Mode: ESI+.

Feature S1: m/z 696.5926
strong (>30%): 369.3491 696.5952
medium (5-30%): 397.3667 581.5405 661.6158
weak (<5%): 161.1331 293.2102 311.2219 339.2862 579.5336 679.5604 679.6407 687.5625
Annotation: Ion C45H78NO4+, likely [M+NH4]+ of C45H74O4; structure open. Class: Steroids and steroid derivatives. Confidence 0.82. Retention time: 556 s.
Peak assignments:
- 293.2102 C18H29O3+
- 311.2219 C18H31O4+
- 369.3491 C27H45+
- 397.3667 C25H49O3+
- 696.5952 C45H78NO4+ precursor

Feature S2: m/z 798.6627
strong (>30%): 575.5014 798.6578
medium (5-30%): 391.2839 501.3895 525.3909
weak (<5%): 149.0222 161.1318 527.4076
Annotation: Best ion formula, uncertain: C50H88NO6+. Retention time: 561 s.
Peak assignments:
- 149.0222 C8H5O3+
- 161.1318 C12H17+
- 391.2839 C24H39O4+
- 525.3909 C34H53O4+
- 527.4076 C34H55O4+
- 575.5014 C37H67O4+
- 798.6578 C50H88NO6+ precursor

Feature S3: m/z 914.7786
strong (>30%): 879.7405 914.7728
medium (5-30%): 577.5169 601.5190 603.5333 615.4948 617.5084 623.4997 897.7509
weak (<5%): 267.2078 285.2193 595.4659 597.4846 599.4972 621.4821 641.5236
Annotation: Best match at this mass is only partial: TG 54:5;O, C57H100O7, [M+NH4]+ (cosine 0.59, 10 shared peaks). No formula scored well. Losses from the precursor: NH3 to 897.7509, H2O + NH3 to 879.7405. Retention time: 564 s.

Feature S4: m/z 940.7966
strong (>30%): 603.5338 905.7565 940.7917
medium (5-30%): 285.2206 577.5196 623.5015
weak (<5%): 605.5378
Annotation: Best ion formula, uncertain: C59H106NO7+. Retention time: 564 s.
Peak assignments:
- 285.2206 C20H29O+
- 577.5196 C37H69O4+
- 603.5338 C39H71O4+
- 623.5015 C41H67O4+
- 905.7565 C59H101O6+ (loss of H2O + NH3)
- 940.7917 C59H106NO7+ precursor

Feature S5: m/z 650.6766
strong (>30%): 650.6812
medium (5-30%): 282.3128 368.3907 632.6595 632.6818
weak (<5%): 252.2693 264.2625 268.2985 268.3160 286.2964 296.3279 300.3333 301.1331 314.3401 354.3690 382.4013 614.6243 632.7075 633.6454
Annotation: Best ion formula, uncertain: C43H88NO2+. This scan alone may not settle the call. Retention time: 566 s.

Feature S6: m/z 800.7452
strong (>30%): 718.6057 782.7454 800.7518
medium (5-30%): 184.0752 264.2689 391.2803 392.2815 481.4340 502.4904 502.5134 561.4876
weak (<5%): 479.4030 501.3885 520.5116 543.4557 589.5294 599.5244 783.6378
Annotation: Best ion formula, uncertain: C52H98NO4+. This scan alone may not settle the call. Retention time: 566 s.

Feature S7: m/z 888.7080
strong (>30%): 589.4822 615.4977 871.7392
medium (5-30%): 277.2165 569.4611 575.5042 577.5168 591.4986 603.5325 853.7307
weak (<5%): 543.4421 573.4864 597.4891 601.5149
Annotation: Ion formula C57H94NO6+; adduct and structure open. Class: Glycerolipids. Confidence 0.98. Retention time: 567 s.
Peak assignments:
- 277.2165 C18H29O2+
- 575.5042 C37H67O4+
- 577.5168 C37H69O4+
- 589.4822 C37H65O5+
- 591.4986 C37H67O5+
- 603.5325 C39H71O4+
- 615.4977 C39H67O5+

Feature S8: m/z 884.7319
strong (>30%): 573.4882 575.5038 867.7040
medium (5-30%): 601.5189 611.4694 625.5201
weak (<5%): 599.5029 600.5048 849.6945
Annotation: Best ion formula, uncertain: C55H98NO7+. Retention time: 572 s.
Peak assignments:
- 573.4882 C37H65O4+
- 575.5038 C37H67O4+
- 601.5189 C39H69O4+
- 611.4694 C39H63O5+
- 625.5201 C41H69O4+
- 867.7040 C55H95O7+ (loss of NH3)

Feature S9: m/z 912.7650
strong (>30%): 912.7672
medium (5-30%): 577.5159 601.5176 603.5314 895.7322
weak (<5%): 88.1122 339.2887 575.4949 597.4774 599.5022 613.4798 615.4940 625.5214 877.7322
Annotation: Best ion formula, uncertain: C57H102NO7+. Retention time: 590 s.
Peak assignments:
- 339.2887 C21H39O3+
- 577.5159 C37H69O4+
- 599.5022 C39H67O4+
- 601.5176 C39H69O4+
- 603.5314 C39H71O4+
- 613.4798 C39H65O5+
- 615.4940 C39H67O5+
- 625.5214 C41H69O4+
- 895.7322 C57H99O7+ (loss of NH3)
- 912.7672 C57H102NO7+ precursor

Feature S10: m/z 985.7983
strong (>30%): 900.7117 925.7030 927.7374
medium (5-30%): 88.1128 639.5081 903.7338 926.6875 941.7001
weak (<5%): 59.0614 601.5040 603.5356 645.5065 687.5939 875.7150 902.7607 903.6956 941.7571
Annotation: Best ion formula, uncertain: C63H105N2O6+. Another ion of the same compound would help confirm this. Retention time: 598 s.

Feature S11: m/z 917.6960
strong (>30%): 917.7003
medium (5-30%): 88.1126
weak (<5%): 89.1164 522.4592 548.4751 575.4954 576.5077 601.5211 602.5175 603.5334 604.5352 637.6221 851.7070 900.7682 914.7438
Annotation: Best ion formula, uncertain: C57H98KO6+. Another ion of the same compound would help confirm this. Retention time: 605 s.

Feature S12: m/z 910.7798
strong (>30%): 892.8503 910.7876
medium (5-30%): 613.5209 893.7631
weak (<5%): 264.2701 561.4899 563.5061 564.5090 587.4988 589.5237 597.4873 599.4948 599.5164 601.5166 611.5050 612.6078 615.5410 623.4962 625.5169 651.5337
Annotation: Best ion formula, uncertain: C58H104NO6+. This scan alone may not settle the call. Retention time: 610 s.

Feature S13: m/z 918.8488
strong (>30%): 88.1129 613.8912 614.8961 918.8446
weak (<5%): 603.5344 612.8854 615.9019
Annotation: Best ion formula, uncertain: C58H112NO6+. Retention time: 620 s.

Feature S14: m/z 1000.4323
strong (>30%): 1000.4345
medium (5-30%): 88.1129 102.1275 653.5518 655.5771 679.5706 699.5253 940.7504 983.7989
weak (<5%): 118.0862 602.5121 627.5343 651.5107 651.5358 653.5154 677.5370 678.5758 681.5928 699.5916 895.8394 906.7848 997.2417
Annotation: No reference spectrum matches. No formula scored well. Low-mass fragments fit 118.0862 C5H12NO2+, 102.1275 C6H16N+. Retention time: 626 s.

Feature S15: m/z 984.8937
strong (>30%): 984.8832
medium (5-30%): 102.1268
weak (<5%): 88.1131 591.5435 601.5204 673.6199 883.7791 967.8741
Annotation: Best ion formula, uncertain: C63H118NO6+. Class: Glycerolipids. Confidence 0.87. Retention time: 629 s.
Peak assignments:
- 601.5204 C39H69O4+
- 984.8832 C63H118NO6+ precursor

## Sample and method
Study design: Plasma from patients in an intensive weight management clinic was profiled by untargeted metabolomics. Patients differed in glycemic status (normoglycemic, pre-diabetic, diabetic) and in the presence of neuropathy. The design supports comparing these groups.
Method: reversed-phase LC-MS QTOF positive mode
Run type: pooled QC
Title: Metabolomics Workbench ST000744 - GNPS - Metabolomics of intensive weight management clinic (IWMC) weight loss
